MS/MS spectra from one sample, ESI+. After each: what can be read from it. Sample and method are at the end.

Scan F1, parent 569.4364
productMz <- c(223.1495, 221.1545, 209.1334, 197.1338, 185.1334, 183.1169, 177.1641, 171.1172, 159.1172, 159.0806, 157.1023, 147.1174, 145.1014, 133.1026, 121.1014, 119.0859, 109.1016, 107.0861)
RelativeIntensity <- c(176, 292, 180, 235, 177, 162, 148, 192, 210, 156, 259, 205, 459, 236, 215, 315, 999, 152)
Likely formula C40H56O2 ([M+H]+, ion C40H57O2+). Class: Prenol lipids. Estimated probability 0.90. Observed at 648 s.
Chance of each structure for C40H56O2 [M+H]+: Zeaxanthin, CC(C=CC=C(C)C=CC1=C(C)CC(O)CC1(C)C)=CC=CC=C(C)C=CC=C(C)C=CC1=C(C)CC(O)CC1(C)C (0.30); CC(C=CC=C(C)C=CC1=C(C)CCCC1(C)C)=CC=CC=C(C)C=CC=C(C)C1=CC2C(C)(C)CC(O)CC2(C)O1 (0.05); Cryptocapsin, CC(C=CC=C(C)C=CC(=O)C1(C)CC(O)CC1(C)C)=CC=CC=C(C)C=CC=C(C)C=CC1=C(C)CCCC1(C)C (0.04); none of these (0.61)
Peak formulas, by exact mass: m/z 107.0861 C8H11+; m/z 109.1016 C8H13+; m/z 119.0859 C9H11+; m/z 121.1014 C9H13+; m/z 145.1014 C11H13+; m/z 147.1174 C11H15+; m/z 157.1023 C12H13+; m/z 159.0806 C11H11O+; m/z 159.1172 C12H15+; m/z 171.1172 C13H15+; m/z 177.1641 C13H21+; m/z 183.1169 C14H15+; m/z 185.1334 C14H17+; m/z 209.1334 C16H17+; m/z 221.1545 C14H21O2+

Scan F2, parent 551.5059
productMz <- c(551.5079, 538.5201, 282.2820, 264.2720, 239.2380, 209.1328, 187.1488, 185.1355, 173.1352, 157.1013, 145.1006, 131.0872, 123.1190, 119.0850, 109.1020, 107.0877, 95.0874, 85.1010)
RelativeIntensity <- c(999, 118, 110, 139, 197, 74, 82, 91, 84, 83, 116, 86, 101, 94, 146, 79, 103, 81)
Ion formula probably C36H63N4+. Observed at 660 s.

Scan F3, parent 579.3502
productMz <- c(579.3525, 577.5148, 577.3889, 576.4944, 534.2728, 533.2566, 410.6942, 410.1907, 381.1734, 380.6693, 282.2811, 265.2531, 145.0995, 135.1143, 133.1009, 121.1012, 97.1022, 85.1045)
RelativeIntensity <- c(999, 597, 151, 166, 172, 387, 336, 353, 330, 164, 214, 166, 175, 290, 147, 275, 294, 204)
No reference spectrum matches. No confident formula. Low-mass fragments fit 133.1009 C10H13+, 121.1012 C9H13+. Observed at 661 s.

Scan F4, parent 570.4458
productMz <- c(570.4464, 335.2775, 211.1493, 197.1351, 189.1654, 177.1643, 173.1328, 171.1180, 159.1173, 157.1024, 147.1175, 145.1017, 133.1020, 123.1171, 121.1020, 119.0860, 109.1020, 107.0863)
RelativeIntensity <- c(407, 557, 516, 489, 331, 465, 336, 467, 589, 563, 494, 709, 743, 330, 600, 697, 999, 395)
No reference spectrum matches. No confident formula. Low-mass fragments fit 173.1328 C13H17+, 159.1173 C12H15+, 145.1017 C11H13+, 123.1171 C9H15+, 119.0860 C9H11+. Observed at 672 s.

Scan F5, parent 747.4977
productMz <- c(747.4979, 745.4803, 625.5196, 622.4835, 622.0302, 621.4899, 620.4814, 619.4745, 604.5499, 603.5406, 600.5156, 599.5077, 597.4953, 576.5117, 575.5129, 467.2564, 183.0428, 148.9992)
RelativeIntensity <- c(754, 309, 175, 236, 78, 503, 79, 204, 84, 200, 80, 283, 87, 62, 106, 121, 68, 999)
Ion formula probably C41H73NaO8P+. Another ion of the same compound would help confirm this. Observed at 684 s.

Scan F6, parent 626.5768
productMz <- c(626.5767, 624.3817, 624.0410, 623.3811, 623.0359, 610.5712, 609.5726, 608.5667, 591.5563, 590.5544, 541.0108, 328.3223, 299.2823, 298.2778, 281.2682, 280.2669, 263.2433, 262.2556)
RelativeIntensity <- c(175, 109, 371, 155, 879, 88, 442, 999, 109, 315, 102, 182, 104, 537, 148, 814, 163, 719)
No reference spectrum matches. No confident formula. Losses from the precursor: H2O to 608.5667, 2 H2O to 590.5544. Observed at 692 s.

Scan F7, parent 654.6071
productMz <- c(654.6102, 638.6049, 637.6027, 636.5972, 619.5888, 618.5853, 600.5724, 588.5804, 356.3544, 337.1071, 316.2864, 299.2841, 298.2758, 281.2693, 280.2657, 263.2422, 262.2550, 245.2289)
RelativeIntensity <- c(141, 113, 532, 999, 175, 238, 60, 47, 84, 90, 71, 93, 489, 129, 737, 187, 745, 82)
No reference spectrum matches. No confident formula. Losses from the precursor: H2O to 636.5972, 2 H2O to 618.5853. Observed at 738 s.

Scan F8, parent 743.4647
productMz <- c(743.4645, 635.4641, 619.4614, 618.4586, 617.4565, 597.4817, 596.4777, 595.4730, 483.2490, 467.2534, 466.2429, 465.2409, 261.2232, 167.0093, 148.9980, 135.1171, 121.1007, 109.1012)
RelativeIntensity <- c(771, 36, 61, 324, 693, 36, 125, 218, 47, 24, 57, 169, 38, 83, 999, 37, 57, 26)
Tentatively CCC=CCC=CCC=CCCCCCCCC(=O)OCC(COP(=O)(O)OCC)OC(=O)CCCCCCCC=CCC=CCC=CCC or a related isomer (C41H69O8P, [M+Na]+). Estimated probability 0.52. Observed at 772 s.
Chance of each structure for C41H69O8P [M+Na]+: CCC=CCC=CCC=CCCCCCCCC(=O)OCC(COP(=O)(O)OCC)OC(=O)CCCCCCCC=CCC=CCC=CCC (0.52); CCC=CCC=CCC=CCCCCCCCCCC(=O)OC(COC(=O)CCCCCC=CCC=CCC=CCC)COP(=O)(O)OCC (0.11); none of these (0.37)
Peak formulas, by exact mass: m/z 121.1007 C9H13+; m/z 148.9980 C2H7NaO4P+; m/z 465.2409 C25H38O6P+; m/z 483.2490 C23H41NaO7P+; m/z 595.4730 C39H63O4+; m/z 596.4777 C37H65NaO4+•; m/z 743.4645 C41H69NaO8P+ (precursor)

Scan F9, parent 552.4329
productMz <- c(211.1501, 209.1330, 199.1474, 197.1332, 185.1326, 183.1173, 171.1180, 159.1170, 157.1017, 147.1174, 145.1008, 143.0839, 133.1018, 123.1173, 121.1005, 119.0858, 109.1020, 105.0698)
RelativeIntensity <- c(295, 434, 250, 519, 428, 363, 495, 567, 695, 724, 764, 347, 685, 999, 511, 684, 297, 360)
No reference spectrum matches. No confident formula. Low-mass fragments fit 159.1170 C12H15+, 157.1017 C12H13+, 147.1174 C11H15+, 145.1008 C11H13+, 133.1018 C10H13+, 123.1173 C9H15+, 119.0858 C9H11+, 105.0698 C8H9+. Observed at 782 s.

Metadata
Source given for the study: food metagenome
Mass spectrometer: maXis
Study design: Global FoodOmics survey of thousands of food and beverage samples, ethanol-extracted and profiled by untargeted LC-MS/MS. It includes a cider fermentation time series of apple juice and skin sampled over fermentation days across orchards and apple varieties.
Method: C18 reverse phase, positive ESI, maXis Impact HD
Extract: ethanol-water
Material: food
Data set: GFOP - Food - Plate1-26;28
Repository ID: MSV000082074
